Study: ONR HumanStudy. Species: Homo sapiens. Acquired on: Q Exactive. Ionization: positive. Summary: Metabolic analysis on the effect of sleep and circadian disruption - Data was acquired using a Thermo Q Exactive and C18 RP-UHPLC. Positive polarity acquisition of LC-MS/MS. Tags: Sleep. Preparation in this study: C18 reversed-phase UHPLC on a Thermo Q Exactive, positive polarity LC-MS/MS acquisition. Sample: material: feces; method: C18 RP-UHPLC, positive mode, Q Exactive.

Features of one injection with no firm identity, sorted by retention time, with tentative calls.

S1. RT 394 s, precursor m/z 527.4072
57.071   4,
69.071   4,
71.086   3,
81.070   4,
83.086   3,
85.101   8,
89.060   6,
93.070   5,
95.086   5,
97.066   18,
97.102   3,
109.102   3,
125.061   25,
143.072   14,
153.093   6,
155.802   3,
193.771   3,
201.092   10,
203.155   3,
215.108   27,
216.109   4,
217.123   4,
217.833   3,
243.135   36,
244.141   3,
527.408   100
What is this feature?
By mass alone: 109.102 C8H13+, 97.102 C7H13+, 97.066 C6H9O+, 95.086 C7H11+, 93.070 C7H9+, 89.060 C4H9O2+, 85.101 C6H13+, 83.086 C6H11+, 81.070 C6H9+, 71.086 C5H11+, 69.071 C5H9+, 57.071 C4H9+.

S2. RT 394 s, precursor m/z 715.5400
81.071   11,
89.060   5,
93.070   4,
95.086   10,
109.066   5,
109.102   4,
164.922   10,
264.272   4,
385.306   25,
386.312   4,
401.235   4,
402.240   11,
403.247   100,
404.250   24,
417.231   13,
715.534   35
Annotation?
By mass alone: 109.066 C7H9O+, 95.086 C7H11+, 89.060 C4H9O2+, 81.071 C6H9+.

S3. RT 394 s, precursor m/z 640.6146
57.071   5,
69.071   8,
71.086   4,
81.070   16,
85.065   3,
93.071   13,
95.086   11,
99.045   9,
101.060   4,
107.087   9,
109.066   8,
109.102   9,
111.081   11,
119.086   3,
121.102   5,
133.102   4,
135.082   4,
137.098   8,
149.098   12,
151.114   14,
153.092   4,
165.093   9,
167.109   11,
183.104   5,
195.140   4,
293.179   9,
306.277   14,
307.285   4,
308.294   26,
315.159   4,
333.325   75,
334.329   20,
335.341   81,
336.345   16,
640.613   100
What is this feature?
By mass alone: 111.081 C7H11O+, 109.102 C8H13+, 109.066 C7H9O+, 107.087 C8H11+, 99.045 C5H7O2+, 95.086 C7H11+, 93.071 C7H9+, 81.070 C6H9+, 69.071 C5H9+, 57.071 C4H9+.

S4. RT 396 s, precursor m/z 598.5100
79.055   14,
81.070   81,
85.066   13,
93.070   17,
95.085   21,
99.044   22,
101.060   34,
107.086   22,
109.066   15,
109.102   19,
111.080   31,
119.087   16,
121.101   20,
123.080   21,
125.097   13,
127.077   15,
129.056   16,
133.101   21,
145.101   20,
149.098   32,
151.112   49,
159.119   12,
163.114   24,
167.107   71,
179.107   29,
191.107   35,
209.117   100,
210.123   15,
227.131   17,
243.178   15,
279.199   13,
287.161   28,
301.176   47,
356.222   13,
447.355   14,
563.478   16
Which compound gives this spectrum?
By mass alone: 145.101 C11H13+, 133.101 C10H13+, 109.102 C8H13+, 109.066 C7H9O+, 107.086 C8H11+, 95.085 C7H11+, 93.070 C7H9+, 85.066 C5H9O+, 81.070 C6H9+, 79.055 C6H7+.

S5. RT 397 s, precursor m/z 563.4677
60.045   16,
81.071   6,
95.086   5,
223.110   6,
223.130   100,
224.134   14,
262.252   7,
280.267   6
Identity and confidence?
By mass alone: 81.071 C6H9+, 60.045 C2H6NO+.

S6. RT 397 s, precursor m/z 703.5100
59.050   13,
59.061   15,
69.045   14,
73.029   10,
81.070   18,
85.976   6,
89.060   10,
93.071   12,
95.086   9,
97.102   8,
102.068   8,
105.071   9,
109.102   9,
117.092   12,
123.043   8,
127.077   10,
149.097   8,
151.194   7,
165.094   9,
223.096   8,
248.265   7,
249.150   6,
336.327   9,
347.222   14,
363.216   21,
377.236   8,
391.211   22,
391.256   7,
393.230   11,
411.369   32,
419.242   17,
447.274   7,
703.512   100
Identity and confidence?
By mass alone: 117.092 C6H13O2+, 109.102 C8H13+, 105.071 C8H9+, 97.102 C7H13+, 95.086 C7H11+, 93.071 C7H9+, 89.060 C4H9O2+, 81.070 C6H9+, 73.029 C3H5O2+, 69.045 C3H5N2+, 59.061 C2H7N2+, 59.050 C3H7O+.

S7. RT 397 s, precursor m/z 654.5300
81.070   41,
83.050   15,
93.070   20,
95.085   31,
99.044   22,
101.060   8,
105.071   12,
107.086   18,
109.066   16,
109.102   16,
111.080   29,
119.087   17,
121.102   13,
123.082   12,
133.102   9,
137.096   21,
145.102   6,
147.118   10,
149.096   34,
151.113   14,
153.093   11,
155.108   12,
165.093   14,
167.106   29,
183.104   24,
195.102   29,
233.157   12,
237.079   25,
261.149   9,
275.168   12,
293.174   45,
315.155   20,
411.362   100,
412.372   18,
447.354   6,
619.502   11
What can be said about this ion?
Tentative composition C38H72NO7+. (p = 0.81).
Peaks: 293.174 = C17H25O4+; 261.149 = C16H21O3+; 195.102 = C11H15O3+; 167.106 = C10H15O2+; 147.118 = C11H15+; 137.096 = C9H13O+; 133.102 = C10H13+; 119.087 = C9H11+; 111.080 = C7H11O+; 109.102 = C8H13+; 109.066 = C7H9O+; 107.086 = C8H11+; 105.071 = C8H9+; 101.060 = C5H9O2+; 99.044 = C5H7O2+; 95.085 = C7H11+; 93.070 = C7H9+; 83.050 = C5H7O+; 81.070 = C6H9+

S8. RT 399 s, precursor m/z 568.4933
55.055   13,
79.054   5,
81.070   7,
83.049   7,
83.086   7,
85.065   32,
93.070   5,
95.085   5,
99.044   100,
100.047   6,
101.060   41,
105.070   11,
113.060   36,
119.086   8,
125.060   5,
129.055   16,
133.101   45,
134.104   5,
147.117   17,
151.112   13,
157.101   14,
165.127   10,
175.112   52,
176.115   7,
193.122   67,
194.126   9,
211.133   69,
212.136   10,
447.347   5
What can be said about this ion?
Tentative formulas, best first: C34H66NO5+ (94% of fragment height). If C34H66NO5+: main product ions: 211.133 C12H19O3+, 193.122 C12H17O2+, 175.112 C12H15O+, 165.127 C11H17O+, 157.101 C12H13+, 151.112 C10H15O+, 147.117 C11H15+, 133.101 C10H13+, 129.055 C6H9O3+, 125.060 C7H9O2+, 119.086 C9H11+, 113.060 C6H9O2+, 105.070 C8H9+, 101.060 C5H9O2+, 99.044 C5H7O2+, 95.085 C7H11+, 93.070 C7H9+, 85.065 C5H9O+, 83.086 C6H11+, 83.049 C5H7O+, 81.070 C6H9+, 79.054 C6H7+, 55.055 C4H7+.

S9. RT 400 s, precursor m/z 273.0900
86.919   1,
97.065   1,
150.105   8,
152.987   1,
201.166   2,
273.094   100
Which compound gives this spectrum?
Tentative formulas, best first: C11H17N2O4S+ (68% of fragment height).

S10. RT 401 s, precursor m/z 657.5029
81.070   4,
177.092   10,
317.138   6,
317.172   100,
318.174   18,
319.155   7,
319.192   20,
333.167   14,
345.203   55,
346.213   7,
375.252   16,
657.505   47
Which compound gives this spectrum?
Tentative formulas, best first: C36H69N2O8+ (91% of fragment height).

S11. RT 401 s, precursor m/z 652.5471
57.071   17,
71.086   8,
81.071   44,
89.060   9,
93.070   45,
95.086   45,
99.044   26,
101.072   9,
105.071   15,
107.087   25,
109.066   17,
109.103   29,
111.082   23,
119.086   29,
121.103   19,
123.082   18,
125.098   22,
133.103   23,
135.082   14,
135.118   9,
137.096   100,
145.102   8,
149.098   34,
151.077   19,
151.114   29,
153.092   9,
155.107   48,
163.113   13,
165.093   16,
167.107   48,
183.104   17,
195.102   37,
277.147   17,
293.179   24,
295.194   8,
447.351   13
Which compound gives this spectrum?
By mass alone: 163.113 C11H15O+, 145.102 C11H13+, 135.118 C10H15+, 119.086 C9H11+, 111.082 C7H11O+, 107.087 C8H11+, 105.071 C8H9+, 101.072 C4H9N2O+, 95.086 C7H11+, 93.070 C7H9+, 89.060 C4H9O2+, 81.071 C6H9+, 71.086 C5H11+, 57.071 C4H9+.

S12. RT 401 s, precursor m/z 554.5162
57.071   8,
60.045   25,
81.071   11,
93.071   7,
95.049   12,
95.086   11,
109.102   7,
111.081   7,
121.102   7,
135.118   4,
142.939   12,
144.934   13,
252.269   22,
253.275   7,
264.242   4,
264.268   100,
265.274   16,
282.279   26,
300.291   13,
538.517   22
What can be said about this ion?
Likely the lipid Cer 34:1;O3 (C34H67NO4, [M+H]+). (p = 0.82).
Peaks: 300.291 = C18H38NO2+; 282.279 = C18H36NO+; 264.268 = C18H34N+; 252.269 = C17H34N+; 135.118 = C10H15+; 111.081 = C7H11O+; 109.102 = C8H13+; 95.086 = C7H11+; 95.049 = C6H7O+; 93.071 = C7H9+; 81.071 = C6H9+; 60.045 = C2H6NO+; 57.071 = C4H9+

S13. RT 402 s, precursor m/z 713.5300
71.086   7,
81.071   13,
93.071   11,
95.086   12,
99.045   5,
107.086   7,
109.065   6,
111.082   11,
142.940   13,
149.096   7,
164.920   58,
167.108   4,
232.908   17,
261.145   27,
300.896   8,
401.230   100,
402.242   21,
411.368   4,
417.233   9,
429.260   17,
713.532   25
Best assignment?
By mass alone: 111.082 C7H11O+, 107.086 C8H11+, 95.086 C7H11+, 93.071 C7H9+, 81.071 C6H9+, 71.086 C5H11+.

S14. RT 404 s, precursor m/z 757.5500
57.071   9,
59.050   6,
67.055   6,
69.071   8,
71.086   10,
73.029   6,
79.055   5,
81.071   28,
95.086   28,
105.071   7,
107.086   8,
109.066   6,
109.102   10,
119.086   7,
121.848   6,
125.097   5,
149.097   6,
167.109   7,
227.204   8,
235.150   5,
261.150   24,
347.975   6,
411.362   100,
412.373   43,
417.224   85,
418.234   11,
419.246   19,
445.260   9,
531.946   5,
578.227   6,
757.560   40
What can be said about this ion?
By mass alone: 119.086 C9H11+, 109.102 C8H13+, 109.066 C7H9O+, 107.086 C8H11+, 105.071 C8H9+, 95.086 C7H11+, 81.071 C6H9+, 73.029 C3H5O2+, 71.086 C5H11+, 69.071 C5H9+, 67.055 C5H7+, 59.050 C3H7O+, 57.071 C4H9+.

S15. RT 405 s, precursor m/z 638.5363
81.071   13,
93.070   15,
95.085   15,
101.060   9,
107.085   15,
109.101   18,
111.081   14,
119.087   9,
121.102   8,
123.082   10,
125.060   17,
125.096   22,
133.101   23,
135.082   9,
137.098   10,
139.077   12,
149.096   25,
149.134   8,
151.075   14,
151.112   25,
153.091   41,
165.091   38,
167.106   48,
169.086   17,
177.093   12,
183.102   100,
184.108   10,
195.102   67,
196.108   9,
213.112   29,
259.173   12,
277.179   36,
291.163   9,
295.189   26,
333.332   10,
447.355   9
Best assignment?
By mass alone: 133.101 C10H13+, 119.087 C9H11+, 109.101 C8H13+, 107.085 C8H11+, 101.060 C5H9O2+, 95.085 C7H11+, 93.070 C7H9+, 81.071 C6H9+. Tentative formulas, best first: C38H72NO6+ (100% of fragment height).

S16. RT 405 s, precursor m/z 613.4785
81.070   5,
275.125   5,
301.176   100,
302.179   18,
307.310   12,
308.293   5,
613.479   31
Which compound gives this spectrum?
Tentative composition C39H65O5+. Another ion of the same compound would help confirm this. Some main peaks are unassigned, so the spectrum may be mixed.
